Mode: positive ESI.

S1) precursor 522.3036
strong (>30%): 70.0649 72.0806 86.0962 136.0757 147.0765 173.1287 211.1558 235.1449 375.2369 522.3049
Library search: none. No formula scored well. Fragments with one fitting formula: 173.1287 C8H17N2O2+, 147.0765 C5H11N2O3+, 136.0757 C8H10NO+, 86.0962 C5H12N+, 72.0806 C4H10N+, 70.0649 C4H8N+. RT 3.0 min.

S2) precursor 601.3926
strong (>30%): 86.0961 [C5H12N+] 129.1020 [C6H13N2O+] 185.1648 [C10H21N2O+] 240.1345 [C11H18N3O3+] 260.1972 [C12H26N3O3+] 601.3889 [C28H53N6O8+ (precursor)]
medium (5-30%): 84.0805 [C5H10N+] 213.1597 [C11H21N2O2+] 258.1452 [C11H20N3O4+] 389.2412
Best ion formula, uncertain: C28H53N6O8+. (p = 0.50). RT 3.0 min.

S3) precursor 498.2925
strong (>30%): 70.0651 [C4H8N+] 171.1128 [C8H15N2O2+] 183.1492 [C10H19N2O+] 199.1078 [C9H15N2O3+] 300.1920 [C14H26N3O4+]
medium (5-30%): 86.0963 [C5H12N+] 211.1442 [C11H19N2O2+] 288.1557 [C12H22N3O5+] 296.1607 [C14H22N3O4+] 397.2449 [C19H33N4O5+]
Likely formula C23H39N5O7 ([M+H]+, ion C23H40N5O7+). (p = 0.77). RT 3.1 min.

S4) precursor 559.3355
strong (>30%): 72.0806 [C4H10N+] 175.1188 [C6H15N4O2+] 257.1608 [C11H21N4O3+] 258.1600 [C15H20N3O+] 559.3347 [C27H43N8O5+ (precursor)]
medium (5-30%): 129.1021 [C6H13N2O+] 142.0973 [C6H12N3O+] 159.0916 [C10H11N2+] 241.1335 [C15H17N2O+] 286.1554 [C16H20N3O2+]
Best ion formula, uncertain: C27H43N8O5+. (p = 0.57). RT 3.1 min.
Ranked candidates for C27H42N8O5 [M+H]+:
  CC(C)C(N)C(=O)NC(Cc1c[nH]c2ccccc12)C(=O)NC(C(=O)NC(CCCNC(=N)N)C(=O)O)C(C)C (in silico) (0.08)
  CC(C)C(NC(=O)C(N)Cc1c[nH]c2ccccc12)C(=O)NC(C(=O)NC(CCCNC(=N)N)C(=O)O)C(C)C (in silico) (0.03)
  something else (0.89)

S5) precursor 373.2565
strong (>30%): 72.0807 [C4H10N+] 129.1022 [C6H13N2O+]
medium (5-30%): 84.0807 [C5H10N+] 86.0964 [C5H12N+] 157.1336 [C8H17N2O+] 175.1190 [C6H15N4O2+] 189.1234 [C8H17N2O3+] 242.1866 [C12H24N3O2+] 260.1972 [C12H26N3O3+]
weak (<5%): 70.0651 [C4H8N+]
Likely formula C16H32N6O4 ([M+H]+, ion C16H33N6O4+). (p = 0.71). RT 3.1 min.

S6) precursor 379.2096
strong (>30%): 70.0650 [C4H8N+]
medium (5-30%): 71.0491 [C4H7O+] 72.0807 [C4H10N+] 86.0963 [C5H12N+] 112.0869 [C5H10N3+] 120.0808 [C8H10N+] 140.0820 [C6H10N3O+] 157.1086 [C6H13N4O+] 259.1564 [C14H19N4O+] 379.2109 [C17H27N6O4+ (precursor)]
[M+H]+ of C17H26N6O4; a weak lead is Arg-Phe-Gly, NC(N)=NCCCC(N)C(=O)NC(Cc1ccccc1)C(=O)NCC(=O)O or something close to it. Likely class: Polypeptides. (p = 0.52). RT 3.1 min.
Ranked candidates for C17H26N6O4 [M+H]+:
  Arg-Phe-Gly, NC(N)=NCCCC(N)C(=O)NC(Cc1ccccc1)C(=O)NCC(=O)O (0.21)
  something else (0.79)

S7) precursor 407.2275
strong (>30%): 70.0650 [C4H8N+] 72.0806 [C4H10N+] 86.0963 [C5H12N+] 120.0808 [C8H10N+] 173.0927 [C7H13N2O3+] 407.2284 [C18H32N4NaO5+ (precursor)]
medium (5-30%): 86.0600 [C4H8NO+] 116.0706 [C5H10NO2+] 158.0603 [C10H8NO+] 304.2011
Likely formula C18H32N4O5 ([M+Na]+, ion C18H32N4NaO5+). Likely class: Polypeptides. Another ion of the same compound would help confirm this. (p = 0.86). RT 3.1 min.

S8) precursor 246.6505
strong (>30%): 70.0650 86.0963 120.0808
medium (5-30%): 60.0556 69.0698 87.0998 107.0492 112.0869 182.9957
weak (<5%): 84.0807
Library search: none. No formula scored well. RT 3.1 min.

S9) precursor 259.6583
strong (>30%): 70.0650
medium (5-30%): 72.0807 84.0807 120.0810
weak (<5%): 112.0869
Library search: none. No formula scored well. RT 3.1 min.

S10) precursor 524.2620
strong (>30%): 70.0650 [C4H8N+] 112.0868 [C5H10N3+] 157.1083 [C6H13N4O+] 298.1668 [C16H20N5O+] 361.1983 [C17H25N6O3+] 524.2612 [C26H34N7O5+ (precursor)]
medium (5-30%): 72.0806 [C4H10N+] 140.0818 [C6H10N3O+] 159.0916 [C10H11N2+] 344.1716 [C17H22N5O3+]
Best ion formula, uncertain: C26H34N7O5+. (p = 0.85). RT 3.1 min.
Ranked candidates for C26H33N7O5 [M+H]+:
  NC(N)=NCCCC(N)C(=O)NC(Cc1ccc(O)cc1)C(=O)NC(Cc1c[nH]c2ccccc12)C(=O)O (0.18)
  NC(N)=NCCCC(N)C(=O)NC(Cc1c[nH]c2ccccc12)C(=O)NC(Cc1ccc(O)cc1)C(=O)O (0.17)
  NC(N)=NCCCC(NC(=O)C(N)Cc1c[nH]c2ccccc12)C(=O)NC(Cc1ccc(O)cc1)C(=O)O (0.12)
  something else (0.53)

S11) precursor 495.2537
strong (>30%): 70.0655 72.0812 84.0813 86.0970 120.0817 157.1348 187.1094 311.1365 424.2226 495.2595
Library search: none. No formula scored well. Fragments with one fitting formula: 86.0970 C5H12N+, 84.0813 C5H10N+, 72.0812 C4H10N+, 70.0655 C4H8N+. RT 3.1 min.

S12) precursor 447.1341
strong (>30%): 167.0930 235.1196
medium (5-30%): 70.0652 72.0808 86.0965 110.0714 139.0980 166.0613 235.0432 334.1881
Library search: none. Ranked ion formulas (unconfirmed): C20H23N4O6S+ 0.61. The first would be C20H22N4O6S as [M+H]+. If C20H23N4O6S+: peaks explained: 235.1196 C11H15N4O2+, 235.0432 C12H11O3S+, 167.0930 C7H11N4O+, 166.0613 C7H8N3O2+, 139.0980 C6H11N4+, 110.0714 C5H8N3+, 86.0965 C5H12N+, 72.0808 C4H10N+, 70.0652 C4H8N+. RT 3.1 min.

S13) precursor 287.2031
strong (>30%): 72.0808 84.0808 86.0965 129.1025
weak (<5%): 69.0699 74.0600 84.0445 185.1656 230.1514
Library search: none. No formula scored well. Fragments with one fitting formula: 86.0965 C5H12N+, 84.0808 C5H10N+, 72.0808 C4H10N+. RT 3.1 min.

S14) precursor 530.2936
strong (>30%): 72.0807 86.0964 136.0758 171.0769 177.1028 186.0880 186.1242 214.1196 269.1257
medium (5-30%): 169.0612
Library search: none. No formula scored well. Fragments with one fitting formula: 171.0769 C7H11N2O3+, 169.0612 C7H9N2O3+, 136.0758 C8H10NO+, 86.0964 C5H12N+, 72.0807 C4H10N+. RT 3.2 min.

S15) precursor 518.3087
strong (>30%): 70.0650 [C4H8N+] 211.1556 [C10H19N4O+] 239.1505 [C11H19N4O2+] 274.1404 518.3088 [C25H40N7O5+ (precursor)]
medium (5-30%): 112.0868 [C5H10N3+] 116.0704 [C5H10NO2+] 157.1083 [C6H13N4O+] 228.1823 [C10H22N5O+] 263.1395 [C14H19N2O3+]
Best ion formula, uncertain: C25H40N7O5+. (p = 0.82). RT 3.2 min.

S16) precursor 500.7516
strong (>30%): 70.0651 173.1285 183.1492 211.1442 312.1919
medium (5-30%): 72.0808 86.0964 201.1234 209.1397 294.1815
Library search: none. No formula scored well. Fragments with one fitting formula: 173.1285 C8H17N2O2+, 86.0964 C5H12N+, 72.0808 C4H10N+, 70.0651 C4H8N+. RT 3.2 min.

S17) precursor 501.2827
strong (>30%): 70.0651 [C4H8N+] 72.0808 [C4H10N+] 86.0964 [C5H12N+] 110.0713 [C5H8N3+] 183.1496 [C10H19N2O+] 186.1239 [C8H16N3O2+] 209.1400 [C10H17N4O+] 214.1191 [C9H16N3O3+] 237.1352 [C11H17N4O2+] 327.2033 [C15H27N4O4+]
Best ion formula, uncertain: C25H37N6O5+. (p = 0.59). RT 3.2 min.

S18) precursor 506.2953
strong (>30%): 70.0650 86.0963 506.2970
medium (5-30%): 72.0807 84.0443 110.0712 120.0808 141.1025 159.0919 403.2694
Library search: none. No formula scored well. Fragments with one fitting formula: 159.0919 C10H11N2+, 141.1025 C7H13N2O+, 120.0808 C8H10N+, 110.0712 C5H8N3+, 86.0963 C5H12N+, 84.0443 C4H6NO+, 72.0807 C4H10N+, 70.0650 C4H8N+. RT 3.2 min.

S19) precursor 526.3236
strong (>30%): 169.1335 [C9H17N2O+] 197.1283 [C10H17N2O2+] 316.1865 [C14H26N3O5+]
medium (5-30%): 183.1492 [C10H19N2O+] 211.1441 [C11H19N2O2+] 219.1339 [C9H19N2O4+] 298.1762 [C14H24N3O4+]
weak (<5%): 72.0808 [C4H10N+] 201.1233 [C9H17N2O3+] 526.3205 [C25H44N5O7+ (precursor)]
Likely formula C25H43N5O7 ([M+H]+, ion C25H44N5O7+). A better scan would help confirm this. (p = 0.73). RT 3.2 min.

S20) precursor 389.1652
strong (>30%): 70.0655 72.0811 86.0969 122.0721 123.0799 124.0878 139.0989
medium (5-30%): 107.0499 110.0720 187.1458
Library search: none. No formula scored well. Fragments with one fitting formula: 86.0969 C5H12N+, 72.0811 C4H10N+, 70.0655 C4H8N+. RT 3.2 min.

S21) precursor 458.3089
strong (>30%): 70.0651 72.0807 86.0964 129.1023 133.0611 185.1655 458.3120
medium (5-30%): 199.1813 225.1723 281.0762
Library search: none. No formula scored well. Fragments with one fitting formula: 129.1023 C6H13N2O+, 86.0964 C5H12N+, 72.0807 C4H10N+, 70.0651 C4H8N+. RT 3.2 min.

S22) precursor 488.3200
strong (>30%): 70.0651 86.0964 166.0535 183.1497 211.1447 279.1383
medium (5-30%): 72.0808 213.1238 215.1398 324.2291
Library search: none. No formula scored well. Fragments with one fitting formula: 86.0964 C5H12N+, 72.0808 C4H10N+, 70.0651 C4H8N+. RT 3.3 min.

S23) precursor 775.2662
strong (>30%): 399.1284
medium (5-30%): 127.0864 [C6H11N2O+] 159.0910 [C10H11N2+] 171.0765 [C7H11N2O3+] 171.1128 [C8H15N2O2+] 175.1186 [C6H15N4O2+] 414.2001 418.2201 577.3066
weak (<5%): 576.3082
Best ion formula, uncertain: C34H40N8NaO12+. (p = 0.57). RT 3.3 min.

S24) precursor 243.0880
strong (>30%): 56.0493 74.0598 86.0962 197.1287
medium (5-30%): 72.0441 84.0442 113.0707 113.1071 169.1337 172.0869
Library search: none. No formula scored well. Fragments with one fitting formula: 172.0869 C10H10N3+, 113.1071 C6H13N2+, 113.0707 C5H9N2O+, 86.0962 C5H12N+, 84.0442 C4H6NO+, 74.0598 C3H8NO+, 72.0441 C3H6NO+, 56.0493 C3H6N+. RT 3.3 min.

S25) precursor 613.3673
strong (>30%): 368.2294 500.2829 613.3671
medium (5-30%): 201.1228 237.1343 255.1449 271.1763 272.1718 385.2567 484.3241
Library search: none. No formula scored well. Mass differences fit C5H7NO3 to 484.3241. RT 3.3 min.

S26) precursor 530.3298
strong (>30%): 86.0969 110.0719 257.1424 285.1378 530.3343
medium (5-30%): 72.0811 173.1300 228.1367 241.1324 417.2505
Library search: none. No formula scored well. Fragments with one fitting formula: 86.0969 C5H12N+, 72.0811 C4H10N+. RT 3.3 min.

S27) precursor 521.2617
strong (>30%): 136.0758 [C8H10NO+] 250.1190 [C12H16N3O3+] 278.1141 [C13H16N3O4+]
medium (5-30%): 70.0651 [C4H8N+] 86.0964 [C5H12N+] 132.1019 [C6H14NO2+] 146.0601 [C9H8NO+] 233.0925 [C12H13N2O3+] 261.0873 [C13H13N2O4+] 335.1353 [C15H19N4O5+]
Likely formula C25H36N4O8 ([M+H]+, ion C25H37N4O8+). (p = 0.74). RT 3.3 min.

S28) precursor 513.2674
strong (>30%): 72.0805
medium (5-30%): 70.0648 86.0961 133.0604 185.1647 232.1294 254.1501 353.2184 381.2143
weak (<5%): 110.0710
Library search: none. No formula scored well. Fragments with one fitting formula: 86.0961 C5H12N+, 72.0805 C4H10N+, 70.0648 C4H8N+. RT 3.3 min.

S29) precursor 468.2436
strong (>30%): 70.0649 [C4H8N+] 278.1843 [C13H25N3NaO2+] 381.2114 [C16H30N4NaO5+ (loss of C3H5NO2)] 468.2426 [C19H35N5NaO7+ (precursor)]
medium (5-30%): 72.0806 [C4H10N+] 116.0703 [C5H10NO2+] 127.0864 [C6H11N2O+] 155.0814 [C7H11N2O2+] 335.2058 406.2422 [C18H33N5NaO4+ (loss of CH2O3)]
Best ion formula, uncertain: C19H35N5NaO7+. (p = 0.57). RT 3.3 min.

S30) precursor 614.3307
strong (>30%): 110.0713 [C5H8N3+] 214.0980 [C12H12N3O+] 232.1087 [C12H14N3O2+] 259.1195 [C13H15N4O2+] 270.0880 [C14H12N3O3+] 287.1148 [C14H15N4O3+] 372.2041 [C19H26N5O3+] 400.1993 499.2665 [C25H35N6O5+] 614.3300 [C30H44N7O7+ (precursor)]
Best ion formula, uncertain: C30H44N7O7+. (p = 0.57). RT 3.3 min.

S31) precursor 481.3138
strong (>30%): 70.0651 [C4H8N+] 110.0712 [C5H8N3+] 209.1399 [C10H17N4O+] 210.1429 237.1350 [C11H17N4O2+] 238.1379
medium (5-30%): 111.0747 164.1183 [C9H14N3+] 183.1493 [C10H19N2O+] 333.2113
Best ion formula, uncertain: C23H41N6O5+. The call may need more than this one scan. (p = 0.58). RT 3.4 min.

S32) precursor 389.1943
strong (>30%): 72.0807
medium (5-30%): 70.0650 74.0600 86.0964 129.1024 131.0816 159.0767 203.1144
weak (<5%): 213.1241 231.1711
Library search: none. Ranked ion formulas (unconfirmed): C18H25N6O4+ 0.18. Fragments with one fitting formula: 159.0767 C6H11N2O3+, 131.0816 C5H11N2O2+, 129.1024 C6H13N2O+, 86.0964 C5H12N+, 74.0600 C3H8NO+, 72.0807 C4H10N+, 70.0650 C4H8N+. RT 3.4 min.

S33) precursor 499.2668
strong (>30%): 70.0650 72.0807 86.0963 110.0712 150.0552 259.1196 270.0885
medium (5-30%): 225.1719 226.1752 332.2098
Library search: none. Ranked ion formulas (unconfirmed): C25H35N6O5+ 0.12. Fragments with one fitting formula: 110.0712 C5H8N3+, 86.0963 C5H12N+, 72.0807 C4H10N+, 70.0650 C4H8N+. RT 3.4 min.

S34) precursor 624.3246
strong (>30%): 86.0964 [C5H12N+] 182.0812 [C9H12NO3+] 199.1805 [C11H23N2O+] 227.1756 [C12H23N2O2+]
medium (5-30%): 136.0757 [C8H10NO+] 165.0547 [C9H9O3+] 199.0714 [C8H11N2O4+] 269.1134 [C12H17N2O5+] 356.2175 [C17H30N3O5+] 380.1452 [C17H22N3O7+]
Likely formula C29H45N5O10 ([M+H]+, ion C29H46N5O10+). (p = 0.80). RT 3.4 min.
Ranked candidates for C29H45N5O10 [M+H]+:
  CC(C)CC(N)C(=O)NC(CC(C)C)C(=O)NC(CCC(=O)O)C(=O)NC(Cc1ccc(O)cc1)C(=O)NC(CO)C(=O)O (0.17)
  CCC(C)C(N)C(=O)NC(C(=O)NC(CCC(=O)O)C(=O)NC(CO)C(=O)NC(Cc1ccc(O)cc1)C(=O)O)C(C)CC (in silico) (0.08)
  CCC(C)C(NC(=O)C(N)CC(C)C)C(=O)NC(C(=O)NC(CC(=O)O)C(=O)NC(Cc1ccc(O)cc1)C(=O)O)C(C)O (in silico) (0.03)
  something else (0.72)

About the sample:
Species: Burkholderia
Acquired on: Orbitrap ID-X
Extract: XAD resin
Method: Orbitrap ID-X LC-MS/MS
Genotype: empty vector control
Project: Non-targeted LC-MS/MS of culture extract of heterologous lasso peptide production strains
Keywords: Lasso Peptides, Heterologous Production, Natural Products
